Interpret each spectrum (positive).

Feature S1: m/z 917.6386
81.070, 0.014
89.057, 0.039
117.089, 0.015
131.074, 0.014
133.084, 0.115 [C6H13O3+]
134.079, 0.014
142.948, 0.014
177.112, 0.048 [C8H17O4+]
283.264, 1.000 [C18H35O2+]
284.266, 0.199
285.260, 0.014
327.288, 0.030
520.787, 0.013
744.337, 0.015
Annotation: Tentative composition C46H93O17+. This ion alone may not settle the call. Eluted at 8.3 min.

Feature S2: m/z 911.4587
86.098, 0.081 [C5H12N+]
129.063, 0.070
129.095, 0.052
191.097, 0.056
213.124, 0.103
215.137, 0.065
217.117, 0.052
226.118, 0.056
230.115, 0.164
315.181, 0.062
326.173, 0.099
326.208, 0.088
385.258, 0.052
594.322, 0.059
660.369, 0.056
664.273, 0.064
819.565, 0.058
911.466, 1.000 [precursor]
Annotation: [M+Na]+ of C46H64N8O10; a weak lead is CCC(C)C(NC(=O)C1CCCN1C(=O)CNC(=O)C1CCCN1C(=O)C(Cc1ccccc1)NC(=O)C1CCCN1C(=O)C(Cc1ccc(O)cc1)NC(=O)C(N)C(C)C)C(=O)O or something close to it. Likely class: Carboxylic acids and derivatives. This ion alone may not settle the call. Eluted at 4.0 min.

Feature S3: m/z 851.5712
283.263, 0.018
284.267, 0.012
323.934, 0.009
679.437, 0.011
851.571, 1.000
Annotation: Tentative composition C42H84NaO15+. This ion alone may not settle the call. Eluted at 8.3 min.

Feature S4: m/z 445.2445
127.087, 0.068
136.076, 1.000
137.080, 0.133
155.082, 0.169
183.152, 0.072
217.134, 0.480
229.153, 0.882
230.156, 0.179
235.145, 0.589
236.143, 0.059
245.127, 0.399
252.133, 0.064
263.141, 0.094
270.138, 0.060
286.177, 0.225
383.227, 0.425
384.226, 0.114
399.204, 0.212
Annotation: Mass differences fit C2H6O to 399.204. Formula candidates: C23H33N4O5+, score 0.11. Eluted at 4.0 min.

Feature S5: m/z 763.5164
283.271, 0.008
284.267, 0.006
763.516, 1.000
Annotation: Ion formula C38H76NaO13+; adduct and structure open. This ion alone may not settle the call. Eluted at 8.4 min.

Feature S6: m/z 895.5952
177.115, 0.006
283.265, 0.010 [C18H35O2+]
895.597, 1.000 [precursor]
Annotation: [M+Na]+ of C44H88O16; a weak lead is CCCCCCCCCCCCCCCC(=O)OCCOCCOCCOCCOCCOCCOCCOCCOCCOCCOCCOCCOCCOCCO or something close to it. A better scan would help confirm this. Eluted at 8.3 min.
Ranked candidates for C44H88O16 [M+Na]+: CCCCCCCCCCCCCCCC(=O)OCCOCCOCCOCCOCCOCCOCCOCCOCCOCCOCCOCCOCCOCCO, p=0.62 | not listed, p=0.38

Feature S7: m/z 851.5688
283.261, 0.012 [C18H35O2+]
284.269, 0.011
851.570, 1.000 [precursor]
Annotation: [M+Na]+ of C42H84O15; a weak lead is CCCCCCCCCCCCCCCC(=O)OCCOCCOCCOCCOCCOCCOCCOCCOCCOCCOCCOCCOCCO or something close to it. This ion alone may not settle the call. Eluted at 8.3 min.

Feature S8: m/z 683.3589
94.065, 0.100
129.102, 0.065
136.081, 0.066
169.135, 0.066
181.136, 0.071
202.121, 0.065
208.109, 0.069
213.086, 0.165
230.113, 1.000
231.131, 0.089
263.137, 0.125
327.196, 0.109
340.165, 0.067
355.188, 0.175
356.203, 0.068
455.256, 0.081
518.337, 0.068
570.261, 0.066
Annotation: By mass alone: 169.135 C9H17N2O+. Eluted at 4.3 min.

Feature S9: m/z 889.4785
155.081, 0.058 [C7H11N2O2+]
217.131, 0.081
229.155, 0.149
230.118, 0.045 [C14H16NO2+]
244.130, 0.080
245.126, 0.092
263.140, 0.071
286.178, 0.059
360.189, 0.086
383.230, 1.000
384.229, 0.135
399.201, 0.068
428.209, 0.106
530.297, 0.043
627.347, 0.270
628.347, 0.083
887.467, 0.037
889.479, 0.169 [precursor]
Annotation: [M+H]+ of C46H64N8O10; a weak lead is CCC(C)C(NC(=O)C1CCCN1C(=O)CNC(=O)C1CCCN1C(=O)C(Cc1ccccc1)NC(=O)C1CCCN1C(=O)C(Cc1ccc(O)cc1)NC(=O)C(N)C(C)C)C(=O)O or something close to it. Eluted at 4.0 min.
Ranked candidates for C46H64N8O10 [M+H]+: CCC(C)C(NC(=O)C1CCCN1C(=O)CNC(=O)C1CCCN1C(=O)C(Cc1ccccc1)NC(=O)C1CCCN1C(=O)C(Cc1ccc(O)cc1)NC(=O)C(N)C(C)C)C(=O)O, p=0.38 | not listed, p=0.62

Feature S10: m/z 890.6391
89.052, 0.017
133.088, 0.100
177.115, 0.118
178.116, 0.020
216.101, 0.015
221.141, 0.038
265.175, 0.023
283.263, 1.000 [C18H35O2+]
284.267, 0.174
285.261, 0.022
327.290, 0.037
371.320, 0.019
397.254, 0.017
415.349, 0.032
679.419, 0.021
873.612, 0.024
874.623, 0.018
890.631, 0.090 [precursor]
Annotation: [M+NH4]+ of C44H88O16; a weak lead is CCCCCCCCCCCCCCCC(=O)OCCOCCOCCOCCOCCOCCOCCOCCOCCOCCOCCOCCOCCOCCO or something close to it. Likely class: Fatty Acyls. Eluted at 8.4 min.
Ranked candidates for C44H88O16 [M+NH4]+: CCCCCCCCCCCCCCCC(=O)OCCOCCOCCOCCOCCOCCOCCOCCOCCOCCOCCOCCOCCOCCO, p=0.66 | not listed, p=0.34

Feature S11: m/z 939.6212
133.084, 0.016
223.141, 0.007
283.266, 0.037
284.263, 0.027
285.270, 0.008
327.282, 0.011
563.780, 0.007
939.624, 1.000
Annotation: Ion formula C46H92NaO17+; adduct and structure open. This ion alone may not settle the call. Eluted at 8.3 min.

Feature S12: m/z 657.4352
107.047, 0.050
149.060, 0.156 [C9H9O2+]
162.085, 0.048
163.111, 0.107 [C11H15O+]
219.174, 0.109 [C15H23O+]
259.165, 0.054
267.123, 1.000 [C14H19O5+]
268.127, 0.189
285.131, 0.070 [C14H21O6+]
323.185, 0.869 [C18H27O5+]
324.184, 0.156
415.177, 0.215 [C23H27O7+]
416.178, 0.110
433.192, 0.145
471.242, 0.153 [C27H35O7+]
472.247, 0.052
527.305, 0.054 [C31H43O7+]
528.305, 0.076
Annotation: Tentatively CC(C)(C)c1cc(CCC(=O)OCC(CO)(CO)COC(=O)CCc2cc(C(C)(C)C)c(O)c(C(C)(C)C)c2)cc(C(C)(C)C)c1O (C39H60O8, [M+H]+). Likely class: Benzene and substituted derivatives. Eluted at 8.4 min.
Ranked candidates for C39H60O8 [M+H]+: CC(C)(C)c1cc(CCC(=O)OCC(CO)(CO)COC(=O)CCc2cc(C(C)(C)C)c(O)c(C(C)(C)C)c2)cc(C(C)(C)C)c1O, p=0.64 | CC(C)(C)c1cc(CCC(=O)OCC(C)(COC(=O)CCc2cc(C(C)(C)C)c(O)c(C(C)(C)C)c2)C(O)O)cc(C(C)(C)C)c1O, p=0.07 | not listed, p=0.29

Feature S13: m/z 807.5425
283.260, 0.008 [C18H35O2+]
284.269, 0.011
807.543, 1.000 [precursor]
Annotation: [M+Na]+ of C40H80O14; a weak lead is CCCCCCCCCCCCCCCC(=O)OCCOCCOCCOCCOCCOCCOCCOCCOCCOCCOCCOCCO or something close to it. Likely class: Fatty Acyls. This ion alone may not settle the call. Eluted at 8.4 min.

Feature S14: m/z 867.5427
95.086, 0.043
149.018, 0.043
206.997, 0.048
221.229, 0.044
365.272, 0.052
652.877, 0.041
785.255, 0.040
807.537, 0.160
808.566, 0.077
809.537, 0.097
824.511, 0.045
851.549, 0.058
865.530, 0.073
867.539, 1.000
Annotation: Tentative composition C42H84KO15+. This ion alone may not settle the call. Eluted at 8.4 min.

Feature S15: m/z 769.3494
86.096, 0.057 [C5H12N+]
148.056, 0.074
200.114, 0.059
227.103, 0.083
229.156, 0.144
230.110, 0.055
230.155, 0.056 [C15H20NO+]
244.131, 0.082
244.167, 0.069
263.136, 0.055
267.165, 0.064
341.188, 0.056
463.299, 0.056
583.321, 0.061
662.313, 0.067
672.302, 0.055
673.307, 0.133
769.353, 1.000 [precursor]
Annotation: Ion C39H50N6NaO9+, likely [M+Na]+ of C39H50N6O9; structure open. This ion alone may not settle the call. Eluted at 4.2 min.

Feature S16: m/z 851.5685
283.262, 0.006 [C18H35O2+]
284.266, 0.006
851.570, 1.000 [precursor]
Annotation: [M+Na]+ of C42H84O15; a weak lead is CCCCCCCCCCCCCCCC(=O)OCCOCCOCCOCCOCCOCCOCCOCCOCCOCCOCCOCCOCCO or something close to it. This ion alone may not settle the call. Eluted at 8.4 min.

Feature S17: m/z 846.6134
89.056, 0.011
117.092, 0.013
133.085, 0.144 [C6H13O3+]
134.090, 0.012
175.091, 0.016
177.113, 0.075 [C8H17O4+]
178.113, 0.016
219.128, 0.015
221.139, 0.022
237.220, 0.011
239.233, 0.011
265.168, 0.018
283.262, 1.000 [C18H35O2+]
284.268, 0.210
327.291, 0.043 [C20H39O3+]
415.346, 0.019
829.589, 0.022
846.610, 0.067 [precursor]
Annotation: Likely CCCCCCCCCCCCCCCC(=O)OCCOCCOCCOCCOCCOCCOCCOCCOCCOCCOCCOCCOCCO or a close isomer (C42H84O15, [M+NH4]+). Likely class: Fatty Acyls. Eluted at 8.4 min.
Ranked candidates for C42H84O15 [M+NH4]+: CCCCCCCCCCCCCCCC(=O)OCCOCCOCCOCCOCCOCCOCCOCCOCCOCCOCCOCCOCCO, p=0.72 | not listed, p=0.28

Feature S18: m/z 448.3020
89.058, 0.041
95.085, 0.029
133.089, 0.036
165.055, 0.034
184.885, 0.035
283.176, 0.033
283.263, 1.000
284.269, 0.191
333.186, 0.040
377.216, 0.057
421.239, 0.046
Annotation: Formula candidates: C26H42NO5+, score 0.08. Eluted at 8.3 min.

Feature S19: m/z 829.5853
81.070, 0.012
131.071, 0.016
133.085, 0.123 [C6H13O3+]
134.087, 0.015
177.110, 0.081
221.146, 0.011
281.249, 0.011
283.263, 1.000 [C18H35O2+]
284.267, 0.229
285.270, 0.025
327.200, 0.010
327.283, 0.020
595.982, 0.011
Annotation: [M+H]+ of C42H84O15; a weak lead is CCCCCCCCCCCCCCCC(=O)OCCOCCOCCOCCOCCOCCOCCOCCOCCOCCOCCOCCOCCO or something close to it. Eluted at 8.4 min.
Ranked candidates for C42H84O15 [M+H]+: CCCCCCCCCCCCCCCC(=O)OCCOCCOCCOCCOCCOCCOCCOCCOCCOCCOCCOCCOCCO, p=0.63 | not listed, p=0.37

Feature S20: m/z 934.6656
89.059, 0.062 [C4H9O2+]
133.087, 0.106 [C6H13O3+]
177.117, 0.079
209.116, 0.035
221.137, 0.065 [C10H21O5+]
223.148, 0.067 [C17H19+]
263.151, 0.030
267.176, 0.031
281.254, 0.032
283.261, 1.000 [C18H35O2+]
284.266, 0.291
327.297, 0.061
371.312, 0.033
372.199, 0.044
415.342, 0.088 [C24H47O5+]
416.337, 0.067 [C23H46NO5+]
441.271, 0.045 [C20H41O10+]
905.278, 0.029
Annotation: Likely CCCCCCCCCCCCCCCC(=O)OCCOCCOCCOCCOCCOCCOCCOCCOCCOCCOCCOCCOCCOCCOCCO or a close isomer (C46H92O17, [M+NH4]+). Eluted at 8.3 min.
Ranked candidates for C46H92O17 [M+NH4]+: CCCCCCCCCCCCCCCC(=O)OCCOCCOCCOCCOCCOCCOCCOCCOCCOCCOCCOCCOCCOCCOCCO, p=0.71 | not listed, p=0.29

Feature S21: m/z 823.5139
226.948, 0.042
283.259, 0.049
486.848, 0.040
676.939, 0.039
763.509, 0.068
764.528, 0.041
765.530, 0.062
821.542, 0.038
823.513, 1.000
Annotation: Tentative composition C40H80KO14+. This ion alone may not settle the call. Eluted at 8.4 min.

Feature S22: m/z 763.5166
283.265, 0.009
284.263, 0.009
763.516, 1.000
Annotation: Tentative composition C38H76NaO13+. Eluted at 8.4 min.

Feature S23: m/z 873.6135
89.060, 0.059 [C4H9O2+]
133.086, 0.112 [C6H13O3+]
162.054, 0.010
177.114, 0.049 [C8H17O4+]
221.141, 0.032
283.264, 1.000 [C18H35O2+]
284.266, 0.208
285.271, 0.022
327.293, 0.035
328.296, 0.013
459.370, 0.012
679.415, 0.012
Annotation: [M+H]+ of C44H88O16; a weak lead is CCCCCCCCCCCCCCCC(=O)OCCOCCOCCOCCOCCOCCOCCOCCOCCOCCOCCOCCOCCOCCO or something close to it. Eluted at 8.3 min.
Ranked candidates for C44H88O16 [M+H]+: CCCCCCCCCCCCCCCC(=O)OCCOCCOCCOCCOCCOCCOCCOCCOCCOCCOCCOCCOCCOCCO, p=0.61 | not listed, p=0.39

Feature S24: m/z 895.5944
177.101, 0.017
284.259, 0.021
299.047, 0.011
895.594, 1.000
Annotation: Tentative composition C44H88NaO16+. A better scan would help confirm this. Eluted at 8.3 min.

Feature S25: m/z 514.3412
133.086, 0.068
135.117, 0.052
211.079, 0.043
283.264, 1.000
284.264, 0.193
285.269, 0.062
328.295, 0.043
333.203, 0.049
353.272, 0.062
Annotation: Formula candidates: C24H54NO6P2+, score 0.14. Eluted at 8.2 min.

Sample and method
MS platform: maXis
Study: Bile Acid Bioreactor Samples
